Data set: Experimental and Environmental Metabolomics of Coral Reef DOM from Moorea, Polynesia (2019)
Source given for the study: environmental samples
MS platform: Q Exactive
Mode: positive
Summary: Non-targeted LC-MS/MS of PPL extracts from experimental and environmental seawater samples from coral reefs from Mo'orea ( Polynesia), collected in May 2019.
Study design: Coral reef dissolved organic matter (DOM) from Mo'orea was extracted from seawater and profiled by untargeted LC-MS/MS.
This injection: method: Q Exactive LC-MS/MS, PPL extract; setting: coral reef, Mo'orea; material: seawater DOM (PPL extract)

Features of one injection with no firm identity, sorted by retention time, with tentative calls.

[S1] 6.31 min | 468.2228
433.191, int 999
415.175, int 690 C23H27O7+
387.181, int 515 C22H27O6+
369.170, int 468 C22H25O5+
451.205, int 416
355.155, int 379 C21H23O5+
327.160, int 359 C20H23O4+
373.165, int 355 C21H25O6+
405.199, int 342 C18H31NO9+•
401.162, int 300
309.149, int 299 C20H21O3+
433.142, int 296
341.175, int 272 C21H25O4+
397.159, int 269
387.142, int 267
359.149, int 266 C20H23O6+
419.176, int 257
405.154, int 251 C21H25O8+
391.180, int 243
341.139, int 242 C20H21O5+
313.144, int 239
109.065, int 236 C7H9O+
99.044, int 227 C5H7O2+
383.150, int 226 C22H23O6+
281.154, int 223
107.086, int 216 C8H11+
95.049, int 215 C6H7O+
295.133, int 214
Identity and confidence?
Composition C23H34NO9+; not identified further. (p = 0.99)

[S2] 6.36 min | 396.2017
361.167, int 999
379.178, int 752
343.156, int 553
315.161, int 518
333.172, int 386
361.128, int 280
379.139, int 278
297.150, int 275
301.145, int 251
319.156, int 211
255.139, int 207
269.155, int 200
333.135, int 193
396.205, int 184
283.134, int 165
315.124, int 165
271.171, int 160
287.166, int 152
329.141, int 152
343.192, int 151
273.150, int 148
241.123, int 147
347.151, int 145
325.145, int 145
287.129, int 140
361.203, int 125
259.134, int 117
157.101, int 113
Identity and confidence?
Composition C20H30NO7+; not identified further. A better scan would help confirm this.

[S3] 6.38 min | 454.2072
419.171, int 999 C22H27O8+
437.180, int 633 C22H29O9+
373.165, int 576 C21H25O6+
401.159, int 525 C22H25O7+
391.176, int 495 C21H27O7+
401.198, int 425
355.154, int 399 C21H23O5+
359.150, int 397 C20H23O6+
341.139, int 391 C20H21O5+
327.160, int 316 C20H23O4+
313.144, int 301 C19H21O4+
419.213, int 296
387.144, int 293 C21H23O7+
377.160, int 284 C20H25O7+
355.192, int 281
405.154, int 275 C21H25O8+
373.203, int 265
295.133, int 255 C19H19O3+
345.171, int 254 C20H25O5+
299.128, int 252
383.187, int 252
331.155, int 224 C19H23O5+
95.049, int 213 C6H7O+
271.133, int 211 C17H19O3+
109.065, int 207 C7H9O+
99.044, int 204 C5H7O2+
229.123, int 201 C15H17O2+
253.123, int 200
Annotation?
C22H32NO9+; most likely C22H28O9 as [M+NH4]+. No structure assigned. A better scan would help confirm this. (p = 0.92)

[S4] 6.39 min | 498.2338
463.202, int 999
445.183, int 816
417.195, int 567
399.180, int 482 C23H27O6+
99.044, int 479 C5H7O2+
481.215, int 427
403.180, int 420
385.165, int 413 C22H25O6+
431.175, int 401
109.065, int 389 C7H9O+
89.060, int 385 C4H9O2+
135.081, int 365 C9H11O+
95.049, int 349 C6H7O+
367.154, int 348 C22H23O5+
357.171, int 347 C21H25O5+
427.169, int 346
107.086, int 338 C8H11+
339.159, int 336 C21H23O4+
173.096, int 336 C12H13O+
123.081, int 317 C8H11O+
371.148, int 315 C21H23O6+
177.091, int 314 C11H13O2+
161.096, int 307 C11H13O+
83.049, int 301 C5H7O+
189.091, int 293 C12H13O2+
119.086, int 293 C9H11+
435.213, int 289
147.081, int 289 C10H11O+
Annotation?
C24H36NO10+; most likely C24H32O10 as [M+NH4]+. No structure assigned. (p = 0.97)

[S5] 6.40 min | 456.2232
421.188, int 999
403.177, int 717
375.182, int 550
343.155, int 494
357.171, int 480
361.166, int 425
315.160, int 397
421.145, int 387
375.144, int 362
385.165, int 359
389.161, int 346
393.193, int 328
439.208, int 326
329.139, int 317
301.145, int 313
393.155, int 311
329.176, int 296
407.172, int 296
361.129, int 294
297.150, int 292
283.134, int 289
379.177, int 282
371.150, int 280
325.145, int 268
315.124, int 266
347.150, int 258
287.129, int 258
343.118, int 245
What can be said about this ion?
C22H34NO9+; most likely C22H30O9 as [M+NH4]+. No structure assigned.

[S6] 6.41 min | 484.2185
449.177, int 999
403.175, int 662 C22H27O7+
431.161, int 615
371.149, int 516 C21H23O6+
389.160, int 500 C21H25O7+
99.044, int 487 C5H7O2+
467.192, int 477 C23H31O10+
417.151, int 459
385.164, int 425 C22H25O6+
421.189, int 424
343.154, int 405 C20H23O5+
431.221, int 399
435.165, int 388 C22H27O9+
325.144, int 377 C20H21O4+
357.170, int 344 C21H25O5+
95.049, int 325 C6H7O+
109.065, int 314 C7H9O+
385.203, int 310
107.086, int 307 C8H11+
399.137, int 304
119.086, int 302 C9H11+
283.133, int 291
449.228, int 291
353.138, int 290 C21H21O5+
135.081, int 279 C9H11O+
339.159, int 274 C21H23O4+
413.202, int 274
163.076, int 273 C10H11O2+
Which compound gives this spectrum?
C23H34NO10+; most likely C23H30O10 as [M+NH4]+. No structure assigned. (p = 0.95)

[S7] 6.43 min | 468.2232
433.189, int 999
415.173, int 714
387.181, int 513 C22H27O6+
451.205, int 428
369.170, int 399 C22H25O5+
373.165, int 379 C21H25O6+
355.155, int 375 C21H23O5+
405.192, int 345 C22H29O7+
327.160, int 304 C20H23O4+
397.165, int 292 C23H25O6+
419.177, int 281
99.044, int 275 C5H7O2+
401.162, int 268
95.086, int 265 C7H11+
341.176, int 263 C21H25O4+
405.154, int 263 C21H25O8+
313.144, int 238
309.149, int 238 C20H21O3+
107.086, int 234 C8H11+
391.179, int 231
95.049, int 225 C6H7O+
387.143, int 223
337.144, int 221 C21H21O4+
267.140, int 217
226.145, int 215
295.133, int 212
285.149, int 210 C18H21O3+
173.096, int 207 C12H13O+
Annotation?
C23H34NO9+; most likely C23H30O9 as [M+NH4]+. No structure assigned. (p = 0.94)

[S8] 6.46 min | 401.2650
242.175, int 999 C13H24NO3+
114.092, int 719 C6H12NO+
210.149, int 489 C12H20NO2+
135.081, int 363 C9H11O+
369.239, int 268 C19H33N2O5+
173.093, int 185 C7H13N2O3+
338.172, int 177
100.112, int 148 C6H14N+
366.163, int 142
84.081, int 127 C5H10N+
127.087, int 125 C6H11N2O+
259.202, int 121 C13H27N2O3+
182.154, int 116 C11H20NO+
111.044, int 107 C6H7O2+
146.118, int 106 C7H16NO2+
337.213, int 99 C18H29N2O4+
320.158, int 87
348.152, int 80
129.091, int 78 C7H13O2+
128.071, int 72 C6H10NO2+
384.174, int 71
109.065, int 69 C7H9O+
228.162, int 63
352.145, int 61
95.049, int 60 C6H7O+
97.065, int 60 C6H9O+
306.142, int 57
205.178, int 56
Identity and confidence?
C20H37N2O6+; most likely C20H36N2O6 as [M+H]+. No structure assigned. (p = 0.82)
